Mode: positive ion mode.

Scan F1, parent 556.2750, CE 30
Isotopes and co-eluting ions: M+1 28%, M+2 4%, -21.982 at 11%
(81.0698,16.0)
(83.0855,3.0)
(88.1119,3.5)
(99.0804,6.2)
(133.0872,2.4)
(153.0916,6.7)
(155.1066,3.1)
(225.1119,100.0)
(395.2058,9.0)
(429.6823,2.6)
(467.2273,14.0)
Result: Likely formula C27H38O11 ([M+NH4]+, ion C27H42NO11+). Class: Carboxylic acids and derivatives. Estimated probability 0.86. Retention time: 1.4 min.
Peak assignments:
467.2273: C24H35O9+ (C3H7NO2 lost)
395.2058: C21H31O7+
225.1119: C12H17O4+
153.0916: C9H13O2+
99.0804: C6H11O+
81.0698: C6H9+
Ranked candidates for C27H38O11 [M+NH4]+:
C=CC(=O)OCC(CC)(COCCC(=O)OCC(CC)(COC(=O)C=C)COC(=O)C=C)COC(=O)C=C: 46%
C=CC(=O)OCCC(=O)OCC(CC)(COCC(CC)(COC(=O)C=C)COC(=O)C=C)COC(=O)C=C (in silico): 4%
not listed: 50%

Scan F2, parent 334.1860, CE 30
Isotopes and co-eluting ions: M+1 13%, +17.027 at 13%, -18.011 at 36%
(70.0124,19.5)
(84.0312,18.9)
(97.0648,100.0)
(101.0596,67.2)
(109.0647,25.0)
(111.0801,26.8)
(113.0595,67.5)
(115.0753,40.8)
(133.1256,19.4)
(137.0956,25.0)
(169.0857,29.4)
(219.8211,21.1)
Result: Likely formula C15H24O7 ([M+NH4]+, ion C15H28NO7+). Estimated probability 0.77. Retention time: 1.4 min.
Peak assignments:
169.0857: C9H13O3+
137.0956: C9H13O+
115.0753: C6H11O2+
113.0595: C6H9O2+
111.0801: C7H11O+
109.0647: C7H9O+
101.0596: C5H9O2+
97.0648: C6H9O+

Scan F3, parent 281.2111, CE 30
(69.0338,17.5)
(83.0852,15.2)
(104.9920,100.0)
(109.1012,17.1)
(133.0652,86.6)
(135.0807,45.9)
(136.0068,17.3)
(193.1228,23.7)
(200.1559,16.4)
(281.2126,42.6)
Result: Likely formula C17H28O3 ([M+H]+, ion C17H29O3+). Estimated probability 0.79. The spectrum may be mixed. Retention time: 1.4 min.
Peak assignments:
281.2126: C17H29O3+ precursor
200.1559: C15H20+•
193.1228: C12H17O2+ (C5H12O lost)
135.0807: C9H11O+
133.0652: C9H9O+
109.1012: C8H13+
83.0852: C6H11+
69.0338: C4H5O+

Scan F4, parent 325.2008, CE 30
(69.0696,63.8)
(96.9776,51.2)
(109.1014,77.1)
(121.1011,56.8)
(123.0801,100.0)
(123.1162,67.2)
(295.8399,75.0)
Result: Likely formula C18H28O5 ([M+H]+, ion C18H29O5+). This scan alone may not settle the call. Estimated probability 0.73. The spectrum may be mixed. Retention time: 1.4 min.
Peak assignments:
123.1162: C9H15+
123.0801: C8H11O+
121.1011: C9H13+
109.1014: C8H13+
69.0696: C5H9+
Ranked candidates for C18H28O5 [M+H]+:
Hymeglusin, CC(=CC(=O)O)C=C(C)CC(C)CCCCC1OC(=O)C1CO: 21%
CC(C)=CCCC(C)=CCCC(C)=CCOC(C(=O)O)C(=O)O: 5%
CC1CCC(O)(C(C)C)C2C=C(COC(=O)CC(=O)O)CCC12: 3%
not listed: 71%

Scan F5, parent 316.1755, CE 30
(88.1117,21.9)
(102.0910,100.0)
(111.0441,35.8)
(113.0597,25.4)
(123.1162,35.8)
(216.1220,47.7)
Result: Tentative composition C15H26NO6+. Estimated probability 0.81. The spectrum may be mixed. Retention time: 1.4 min.
Peak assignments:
216.1220: C10H18NO4+
123.1162: C9H15+
113.0597: C6H9O2+
111.0441: C6H7O2+
102.0910: C5H12NO+
88.1117: C5H14N+

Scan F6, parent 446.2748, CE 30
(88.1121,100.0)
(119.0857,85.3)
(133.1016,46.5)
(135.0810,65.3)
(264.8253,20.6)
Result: Small ions: 119.0857 C9H11+, 88.1121 C5H14N+. Formula: undetermined. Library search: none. The spectrum may be mixed. Retention time: 1.4 min.

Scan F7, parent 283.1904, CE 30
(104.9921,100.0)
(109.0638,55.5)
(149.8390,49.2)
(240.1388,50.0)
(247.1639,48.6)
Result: Tentative composition C16H27O4+. This scan alone may not settle the call. Much of the strong signal is not assigned to this ion. The spectrum may be mixed. Retention time: 1.4 min.

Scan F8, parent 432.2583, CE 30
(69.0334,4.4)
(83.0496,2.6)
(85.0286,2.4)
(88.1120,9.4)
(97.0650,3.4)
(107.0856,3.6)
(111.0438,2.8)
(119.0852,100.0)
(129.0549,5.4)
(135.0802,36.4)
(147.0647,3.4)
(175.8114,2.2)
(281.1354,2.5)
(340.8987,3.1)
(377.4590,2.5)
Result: Small ions: 135.0802 C9H11O+, 119.0852 C9H11+, 88.1120 C5H14N+. Formula: undetermined. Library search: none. The spectrum may be mixed. Retention time: 1.4 min.

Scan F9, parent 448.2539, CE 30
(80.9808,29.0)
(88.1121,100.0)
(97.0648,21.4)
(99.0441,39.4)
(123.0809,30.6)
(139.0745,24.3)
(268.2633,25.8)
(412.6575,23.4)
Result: Tentative composition C21H38NO9+. This ion alone may not settle the call. Estimated probability 0.79. The spectrum may be mixed. Retention time: 1.5 min.
Peak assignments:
268.2633: C17H34NO+
139.0745: C8H11O2+
123.0809: C8H11O+
99.0441: C5H7O2+
97.0648: C6H9O+
88.1121: C5H14N+
80.9808: HO5+

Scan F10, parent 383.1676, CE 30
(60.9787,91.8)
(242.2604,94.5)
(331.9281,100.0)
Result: Tentative composition C17H28NaO8+. This ion alone may not settle the call. Much of the strong signal is not assigned to this ion. The spectrum may be mixed. Retention time: 1.5 min.

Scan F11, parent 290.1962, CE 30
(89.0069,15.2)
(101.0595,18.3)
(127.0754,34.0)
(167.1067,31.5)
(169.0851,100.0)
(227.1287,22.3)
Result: Tentative composition C14H28NO5+. This scan alone may not settle the call. Much of the strong signal is not assigned to this ion. The spectrum may be mixed. Retention time: 1.5 min.

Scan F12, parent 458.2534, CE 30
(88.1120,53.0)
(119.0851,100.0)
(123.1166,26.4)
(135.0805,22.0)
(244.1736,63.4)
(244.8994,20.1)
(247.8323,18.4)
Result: Small ions: 135.0805 C9H11O+, 123.1166 C9H15+, 119.0851 C9H11+, 88.1120 C5H14N+. Formula: undetermined. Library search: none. The spectrum may be mixed. Retention time: 1.5 min.

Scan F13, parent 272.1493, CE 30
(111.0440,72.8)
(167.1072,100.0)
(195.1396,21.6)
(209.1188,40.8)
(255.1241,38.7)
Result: Composition C13H22NO5+; not identified further. This scan alone may not settle the call. Estimated probability 0.92. The spectrum may be mixed. Retention time: 1.5 min.
Peak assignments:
167.1072: C10H15O2+
111.0440: C6H7O2+

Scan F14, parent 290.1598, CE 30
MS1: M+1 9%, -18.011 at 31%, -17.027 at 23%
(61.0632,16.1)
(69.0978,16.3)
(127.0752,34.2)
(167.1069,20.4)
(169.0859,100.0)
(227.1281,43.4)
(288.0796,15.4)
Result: Likely formula C13H20O6 ([M+NH4]+, ion C13H24NO6+). Estimated probability 0.82. Retention time: 1.5 min.
Peak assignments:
227.1281: C12H19O4+ (CH5NO2 lost)
169.0859: C9H13O3+
167.1069: C10H15O2+
127.0752: C7H11O2+

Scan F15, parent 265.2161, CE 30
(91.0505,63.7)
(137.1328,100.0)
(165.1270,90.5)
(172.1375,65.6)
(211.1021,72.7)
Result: Tentative composition C17H29O2+. The spectrum may be mixed. Retention time: 1.5 min.

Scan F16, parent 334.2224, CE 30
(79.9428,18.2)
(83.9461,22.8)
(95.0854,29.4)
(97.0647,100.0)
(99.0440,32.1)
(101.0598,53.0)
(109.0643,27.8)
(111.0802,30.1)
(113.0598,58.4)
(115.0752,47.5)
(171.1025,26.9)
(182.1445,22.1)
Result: Likely formula C16H28O6 ([M+NH4]+, ion C16H32NO6+). Estimated probability 0.73. The spectrum may be mixed. Retention time: 1.5 min.
Peak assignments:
115.0752: C6H11O2+
113.0598: C6H9O2+
111.0802: C7H11O+
109.0643: C7H9O+
101.0598: C5H9O2+
99.0440: C5H7O2+
97.0647: C6H9O+
95.0854: C7H11+

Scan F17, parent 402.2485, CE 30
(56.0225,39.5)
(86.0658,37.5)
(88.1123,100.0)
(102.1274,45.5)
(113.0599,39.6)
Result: Tentative composition C20H36NO7+. This ion alone may not settle the call. Estimated probability 0.75. The spectrum may be mixed. Retention time: 1.5 min.
Peak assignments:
113.0599: C6H9O2+
102.1274: C6H16N+
88.1123: C5H14N+

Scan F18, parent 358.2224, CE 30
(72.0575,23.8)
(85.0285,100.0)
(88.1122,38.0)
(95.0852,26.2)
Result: Tentative composition C18H32NO6+. Estimated probability 0.68. The spectrum may be mixed. Retention time: 1.5 min.
Peak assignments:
95.0852: C7H11+
88.1122: C5H14N+
85.0285: C4H5O2+

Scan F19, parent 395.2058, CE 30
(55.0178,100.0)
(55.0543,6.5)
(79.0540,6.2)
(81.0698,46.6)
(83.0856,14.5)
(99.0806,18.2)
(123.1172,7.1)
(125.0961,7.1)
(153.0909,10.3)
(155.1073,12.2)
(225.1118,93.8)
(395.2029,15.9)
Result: Tentative composition C21H31O7+. Estimated probability 0.85. The spectrum may be mixed. Retention time: 1.5 min.
Peak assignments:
395.2029: C21H31O7+ precursor
225.1118: C12H17O4+
155.1073: C9H15O2+
153.0909: C9H13O2+
125.0961: C8H13O+
123.1172: C9H15+
99.0806: C6H11O+
83.0856: C6H11+
81.0698: C6H9+
79.0540: C6H7+
55.0543: C4H7+
55.0178: C3H3O+

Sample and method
Source: Caenorhabditis elegans
MS platform: Thermo Orbitrap ID-X Tribrid
Run details: medium: NGM plates with OP50, 51 mM NaCl; time: day 1 adult; genotype: wild type; method: positive mode lipidomics, C18; material: whole worms (day 1 adults); chromatography: Reversed phase; Thermo Accucore Vanquish C18+ UHPLC (100 x 2.1mm, 1.5um)
Study: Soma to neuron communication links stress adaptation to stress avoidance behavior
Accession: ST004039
